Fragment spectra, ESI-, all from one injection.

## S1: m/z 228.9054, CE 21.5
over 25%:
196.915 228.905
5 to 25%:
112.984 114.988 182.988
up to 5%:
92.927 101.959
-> Likely inorganic or metal-containing ion. RT = 2059 s

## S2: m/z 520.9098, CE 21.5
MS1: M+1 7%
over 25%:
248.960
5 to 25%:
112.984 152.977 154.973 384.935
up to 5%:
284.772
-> Likely inorganic or metal-containing ion. RT = 2060 s

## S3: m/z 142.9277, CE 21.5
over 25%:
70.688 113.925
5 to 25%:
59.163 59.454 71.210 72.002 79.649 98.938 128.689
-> Likely inorganic or metal-containing ion. This scan alone may not settle the call. The spectrum may be mixed. RT = 2060 s

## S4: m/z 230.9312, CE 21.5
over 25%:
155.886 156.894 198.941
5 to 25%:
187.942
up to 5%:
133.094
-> Likely inorganic or metal-containing ion. RT = 2061 s

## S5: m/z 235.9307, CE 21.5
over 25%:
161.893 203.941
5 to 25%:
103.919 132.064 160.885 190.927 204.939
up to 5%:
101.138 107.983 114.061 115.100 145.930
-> Likely inorganic or metal-containing ion. RT = 2061 s

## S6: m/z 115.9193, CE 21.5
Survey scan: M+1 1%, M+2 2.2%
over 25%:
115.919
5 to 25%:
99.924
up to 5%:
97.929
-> Likely inorganic or metal-containing ion. This scan alone may not settle the call. RT = 2061 s

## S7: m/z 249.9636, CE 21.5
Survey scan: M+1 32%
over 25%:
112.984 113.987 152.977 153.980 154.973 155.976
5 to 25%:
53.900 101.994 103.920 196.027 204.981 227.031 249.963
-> Likely inorganic or metal-containing ion. RT = 2062 s

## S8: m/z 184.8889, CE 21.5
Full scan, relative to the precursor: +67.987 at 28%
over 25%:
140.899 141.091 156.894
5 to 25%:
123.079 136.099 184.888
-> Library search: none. Formula: undetermined. Losses from the precursor: CO to 156.894, CO2 to 140.899. RT = 2062 s

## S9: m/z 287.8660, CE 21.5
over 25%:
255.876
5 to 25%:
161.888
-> Likely inorganic or metal-containing ion. This scan alone may not settle the call. RT = 2063 s

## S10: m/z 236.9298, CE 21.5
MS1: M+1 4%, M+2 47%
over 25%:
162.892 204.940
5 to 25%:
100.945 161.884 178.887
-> Likely inorganic or metal-containing ion. RT = 2063 s

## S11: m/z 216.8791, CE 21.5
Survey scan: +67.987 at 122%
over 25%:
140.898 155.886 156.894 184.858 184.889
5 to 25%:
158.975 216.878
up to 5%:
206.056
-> Likely inorganic or metal-containing ion. RT = 2063 s

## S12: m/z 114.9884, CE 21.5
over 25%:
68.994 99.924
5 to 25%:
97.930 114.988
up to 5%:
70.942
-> Likely inorganic or metal-containing ion. This scan alone may not settle the call. The spectrum may be mixed. RT = 2063 s

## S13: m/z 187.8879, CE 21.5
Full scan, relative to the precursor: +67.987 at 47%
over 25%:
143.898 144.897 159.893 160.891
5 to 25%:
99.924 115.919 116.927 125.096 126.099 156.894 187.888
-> Likely inorganic or metal-containing ion. RT = 2064 s

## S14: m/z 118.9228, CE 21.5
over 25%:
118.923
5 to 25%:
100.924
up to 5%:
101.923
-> Likely inorganic or metal-containing ion. This scan alone may not settle the call. The spectrum may be mixed. RT = 2064 s

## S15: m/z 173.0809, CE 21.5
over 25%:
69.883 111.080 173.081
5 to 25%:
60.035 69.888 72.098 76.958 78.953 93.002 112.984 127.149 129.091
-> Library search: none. Formula: undetermined. Losses from the precursor: CO2 to 129.091. RT = 2065 s

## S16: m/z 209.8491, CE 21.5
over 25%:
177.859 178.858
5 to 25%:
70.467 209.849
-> Likely inorganic or metal-containing ion. RT = 2066 s

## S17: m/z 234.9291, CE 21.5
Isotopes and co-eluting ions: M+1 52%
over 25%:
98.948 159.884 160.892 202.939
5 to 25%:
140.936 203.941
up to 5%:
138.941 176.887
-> Likely inorganic or metal-containing ion. RT = 2066 s

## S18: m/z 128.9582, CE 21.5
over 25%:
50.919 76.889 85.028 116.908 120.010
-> Likely inorganic or metal-containing ion. This scan alone may not settle the call. The spectrum may be mixed. RT = 2066 s

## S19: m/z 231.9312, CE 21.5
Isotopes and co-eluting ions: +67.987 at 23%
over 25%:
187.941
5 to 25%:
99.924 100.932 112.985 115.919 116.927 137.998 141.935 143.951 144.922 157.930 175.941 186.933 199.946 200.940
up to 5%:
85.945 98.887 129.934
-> Likely inorganic or metal-containing ion. RT = 2067 s

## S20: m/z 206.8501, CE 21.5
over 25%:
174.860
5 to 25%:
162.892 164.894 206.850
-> Likely inorganic or metal-containing ion. RT = 2067 s

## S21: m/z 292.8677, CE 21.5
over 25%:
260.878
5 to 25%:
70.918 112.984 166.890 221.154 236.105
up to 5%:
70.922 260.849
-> Likely inorganic or metal-containing ion. RT = 2067 s

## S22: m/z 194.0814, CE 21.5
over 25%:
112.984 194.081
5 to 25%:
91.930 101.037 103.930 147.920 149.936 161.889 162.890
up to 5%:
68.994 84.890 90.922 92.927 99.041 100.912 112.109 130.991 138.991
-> Likely inorganic or metal-containing ion. This scan alone may not settle the call. The spectrum may be mixed. RT = 2067 s

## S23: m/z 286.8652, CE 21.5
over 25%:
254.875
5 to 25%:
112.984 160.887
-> Likely inorganic or metal-containing ion. This scan alone may not settle the call. RT = 2068 s

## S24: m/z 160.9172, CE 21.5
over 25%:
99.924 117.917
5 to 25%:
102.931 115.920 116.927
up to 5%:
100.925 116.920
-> Likely inorganic or metal-containing ion. The spectrum may be mixed. RT = 2068 s

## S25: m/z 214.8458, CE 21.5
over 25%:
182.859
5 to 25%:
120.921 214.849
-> Likely inorganic or metal-containing ion. The spectrum may be mixed. RT = 2069 s

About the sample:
Source: Solanum lycopersicum
Mass spectrometer: Thermo Q Exactive Plus Orbitrap
Study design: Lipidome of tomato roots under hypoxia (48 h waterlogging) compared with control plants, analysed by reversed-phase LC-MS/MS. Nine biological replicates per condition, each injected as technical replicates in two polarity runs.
Run details: method: C30 reversed phase, negative mode; material: roots; extract: isopropanol/chloroform/methanol lipid extraction; treatment: control (no waterlogging); strain: Moneymaker
Title: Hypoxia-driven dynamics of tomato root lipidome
